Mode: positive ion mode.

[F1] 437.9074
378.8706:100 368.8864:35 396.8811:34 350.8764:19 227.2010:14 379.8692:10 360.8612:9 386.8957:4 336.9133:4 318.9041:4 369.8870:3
Likely inorganic or metal-containing ion. RT 10 s.

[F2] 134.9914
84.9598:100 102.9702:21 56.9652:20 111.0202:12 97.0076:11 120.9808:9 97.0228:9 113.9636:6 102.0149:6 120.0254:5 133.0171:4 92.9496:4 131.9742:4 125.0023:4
Likely inorganic or metal-containing ion. This scan alone may not settle the call. RT 9 s.

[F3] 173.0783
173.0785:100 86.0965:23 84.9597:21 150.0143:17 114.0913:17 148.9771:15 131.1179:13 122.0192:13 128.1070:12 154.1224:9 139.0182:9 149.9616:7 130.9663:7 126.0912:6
Unassigned. RT 7 s.

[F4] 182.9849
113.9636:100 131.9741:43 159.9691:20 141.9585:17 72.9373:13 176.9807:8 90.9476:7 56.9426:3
Likely inorganic or metal-containing ion. RT 6 s.

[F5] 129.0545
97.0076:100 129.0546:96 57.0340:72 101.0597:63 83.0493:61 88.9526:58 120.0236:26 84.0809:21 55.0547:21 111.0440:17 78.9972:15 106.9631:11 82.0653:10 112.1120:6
Precursor loses H2O to 111.0440, CO to 101.0597, CH2O2 to 83.0493, C2H2O3 to 55.0547. Small ions: 111.0440 C6H7O2+, 101.0597 C5H9O2+, 83.0493 C5H7O+, 57.0340 C3H5O+, 55.0547 C4H7+. RT 5 s.

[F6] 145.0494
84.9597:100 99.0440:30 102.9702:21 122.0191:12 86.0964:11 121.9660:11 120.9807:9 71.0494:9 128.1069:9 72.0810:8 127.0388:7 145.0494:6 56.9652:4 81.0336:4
Precursor loses CH2O2 to 99.0440. Small ions: 127.0388 C6H7O3+, 99.0440 C5H7O2+, 71.0494 C4H7O+. RT 6 s.

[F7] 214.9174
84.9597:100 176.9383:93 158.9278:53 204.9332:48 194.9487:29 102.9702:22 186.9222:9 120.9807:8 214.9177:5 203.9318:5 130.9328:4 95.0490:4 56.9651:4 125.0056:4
Likely inorganic or metal-containing ion. RT 6 s.

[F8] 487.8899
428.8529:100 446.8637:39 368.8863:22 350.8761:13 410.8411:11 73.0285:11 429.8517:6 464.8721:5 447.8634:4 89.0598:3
Likely inorganic or metal-containing ion. RT 8 s.

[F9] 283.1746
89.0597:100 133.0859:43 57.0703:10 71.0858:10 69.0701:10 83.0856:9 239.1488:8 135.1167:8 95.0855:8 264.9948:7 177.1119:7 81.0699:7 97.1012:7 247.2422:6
Tentatively Hexaethylene glycol, OCCOCCOCCOCCOCCOCCO (C12H26O7, [M+H]+). RT 11 s.
Peaks:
57.0703: C4H9+
69.0701: C5H9+
71.0858: C5H11+
81.0699: C6H9+
83.0856: C6H11+
89.0597: C4H9O2+ (loss of C8H18O5)
95.0855: C7H11+ (loss of C5H16O7)
97.1012: C7H13+ (loss of C5H14O7)
135.1167: C10H15+ (loss of C2H12O7)
177.1119: C8H17O4+ (loss of C4H10O3)
239.1488: C10H23O6+ (loss of C2H4O)
Candidates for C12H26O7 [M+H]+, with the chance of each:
Hexaethylene glycol, OCCOCCOCCOCCOCCOCCO: 0.63
none of these: 0.37

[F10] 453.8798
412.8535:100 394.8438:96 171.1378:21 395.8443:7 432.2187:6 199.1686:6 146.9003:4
Likely inorganic or metal-containing ion. RT 9 s.

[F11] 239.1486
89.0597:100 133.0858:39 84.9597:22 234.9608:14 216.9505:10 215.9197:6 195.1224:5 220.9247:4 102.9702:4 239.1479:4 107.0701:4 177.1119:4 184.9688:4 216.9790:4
[M+H]+ of C10H22O6, probably pentaethylene glycol, OCCOCCOCCOCCOCCO. Likely class: Organooxygen compounds. RT 9 s.
Peaks:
89.0597: C4H9O2+ (piece *CCOCCO)
195.1224: C8H19O5+ (loss of C2H4O)
239.1479: C10H23O6+ (precursor)
Candidates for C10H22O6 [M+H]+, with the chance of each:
pentaethylene glycol, OCCOCCOCCOCCOCCO: 0.86
none of these: 0.14

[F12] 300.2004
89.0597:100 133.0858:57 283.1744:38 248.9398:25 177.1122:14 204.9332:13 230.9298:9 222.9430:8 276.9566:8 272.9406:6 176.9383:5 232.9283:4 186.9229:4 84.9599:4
[M+NH4]+ of C12H26O7, probably Hexaethylene glycol, OCCOCCOCCOCCOCCOCCO. This scan alone may not settle the call. RT 10 s.
Peaks:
89.0597: C4H9O2+ (piece *CCOCCO)
283.1744: C12H27O7+ (loss of NH3)
Candidates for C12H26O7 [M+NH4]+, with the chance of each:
Hexaethylene glycol, OCCOCCOCCOCCOCCOCCO: 0.73
none of these: 0.27

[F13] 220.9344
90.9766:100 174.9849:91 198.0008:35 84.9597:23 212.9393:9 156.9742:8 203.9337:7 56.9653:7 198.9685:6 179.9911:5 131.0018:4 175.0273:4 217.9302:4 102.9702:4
Likely inorganic or metal-containing ion. RT 11 s.

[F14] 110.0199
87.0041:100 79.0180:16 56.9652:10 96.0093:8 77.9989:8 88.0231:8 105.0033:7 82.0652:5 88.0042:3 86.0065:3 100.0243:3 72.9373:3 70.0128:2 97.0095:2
Reads as magnesium adduct ion (MgC2H4N3O+). This scan alone may not settle the call. RT 8 s.

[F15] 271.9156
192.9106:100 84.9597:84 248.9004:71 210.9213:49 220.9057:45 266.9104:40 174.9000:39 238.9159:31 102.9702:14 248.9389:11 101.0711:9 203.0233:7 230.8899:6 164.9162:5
Likely inorganic or metal-containing ion. RT 8 s.

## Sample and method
Species: Homo sapiens
MS platform: Q Exactive
Study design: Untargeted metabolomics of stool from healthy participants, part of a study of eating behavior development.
Method: C18 RP-UHPLC, Q Exactive, positive mode
Clinical group: healthy
Material: stool
Extract: ethanol-water (9:1)
Study: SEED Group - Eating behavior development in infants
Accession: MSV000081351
